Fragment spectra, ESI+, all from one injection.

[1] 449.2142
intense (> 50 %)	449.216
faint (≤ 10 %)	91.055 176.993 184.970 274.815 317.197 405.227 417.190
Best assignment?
Best ion formula, uncertain: C22H34NaO8+. A better scan would help confirm this. tR 250 s.
Annotated peaks: 91.055: C7H7+ | 184.970: C4H2NaO7+ | 317.197: C16H29O6+ (loss of C6H5NaO2) | 417.190: C21H30NaO7+ (loss of CH4O) | 449.216: C22H34NaO8+ (precursor)

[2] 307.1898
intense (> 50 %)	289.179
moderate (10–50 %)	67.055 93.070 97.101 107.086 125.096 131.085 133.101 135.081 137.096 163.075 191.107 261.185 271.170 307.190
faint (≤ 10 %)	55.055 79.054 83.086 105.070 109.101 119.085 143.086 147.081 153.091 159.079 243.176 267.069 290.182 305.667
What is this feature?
Tentatively the lipid FA 18:5;O2 (C18H26O4, [M+H]+). tR 247 s.
Annotated peaks: 55.055: C4H7+ | 67.055: C5H7+ | 79.054: C6H7+ | 83.086: C6H11+ | 93.070: C7H9+ | 97.101: C7H13+ | 105.070: C8H9+ | 107.086: C8H11+ | 109.101: C8H13+ (loss of C10H14O4) | 119.085: C9H11+ (loss of C9H16O4) | 125.096: C8H13O+ (loss of C10H14O3) | 131.085: C10H11+ (loss of C8H16O4) | 133.101: C10H13+ (loss of C8H14O4) | 135.081: C9H11O+ (loss of C9H16O3) | 137.096: C9H13O+ (loss of C9H14O3) | 143.086: C11H11+ (loss of C7H16O4) | 147.081: C10H11O+ (loss of C8H16O3) | 153.091: C9H13O2+ (loss of C9H14O2) | 163.075: C10H11O2+ (loss of C8H16O2) | 191.107: C12H15O2+ (loss of C6H12O2) | 261.185: C17H25O2+ (loss of CH2O2) | 271.170: C18H23O2+ (loss of 2 H2O) | 289.179: C18H25O3+ (loss of H2O) | 307.190: C18H27O4+ (precursor)

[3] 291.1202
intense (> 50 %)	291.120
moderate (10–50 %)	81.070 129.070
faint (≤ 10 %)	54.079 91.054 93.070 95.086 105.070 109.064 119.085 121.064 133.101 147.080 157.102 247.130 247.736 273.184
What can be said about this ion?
Best ion formula, uncertain: C14H20NaO5+. tR 263 s.
Annotated peaks: 81.070: C6H9+ | 91.054: C7H7+ | 93.070: C7H9+ (loss of C7H11NaO5) | 95.086: C7H11+ (loss of C7H9NaO5) | 105.070: C8H9+ (loss of C6H11NaO5) | 109.064: C7H9O+ (loss of C7H11NaO4) | 119.085: C9H11+ (loss of C5H9NaO5) | 121.064: C8H9O+ (loss of C6H11NaO4) | 129.070: C10H9+ (loss of C4H11NaO5) | 133.101: C10H13+ (loss of C4H7NaO5) | 147.080: C10H11O+ (loss of C4H9NaO4) | 157.102: C12H13+ (loss of C2H7NaO5) | 247.130: C13H20NaO3+ (loss of CO2) | 291.120: C14H20NaO5+ (precursor)
Candidates for C14H20O5 [M+Na]+, with the chance of each: 5-(3-ethoxycarbonylcyclopent-2-en-1-yl)-3-oxohexanoic acid, CCOC(=O)C1=CC(C(C)CC(=O)CC(=O)O)CC1 (10%) | Harzianoic acid A, CC(=O)C1CC(C(=O)O)C1(C)CCC=C(C)C(=O)O (5%) | C=C(C)C1CC(O)C2(C)OCC1(COC(C)=O)C2=O (3%) | something else (82%)

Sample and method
Species: Mus musculus
MS platform: Q Exactive
Study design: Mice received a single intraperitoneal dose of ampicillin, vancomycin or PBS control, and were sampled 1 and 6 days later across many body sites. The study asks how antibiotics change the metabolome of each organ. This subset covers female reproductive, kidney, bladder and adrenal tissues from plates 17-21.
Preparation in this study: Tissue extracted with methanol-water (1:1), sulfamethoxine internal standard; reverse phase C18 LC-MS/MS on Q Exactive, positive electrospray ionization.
Extract: methanol-water (1:1)
Method: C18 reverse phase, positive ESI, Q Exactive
Material: kidney
Sex: female
Title: ABX 3D Mouse Plates 17-21
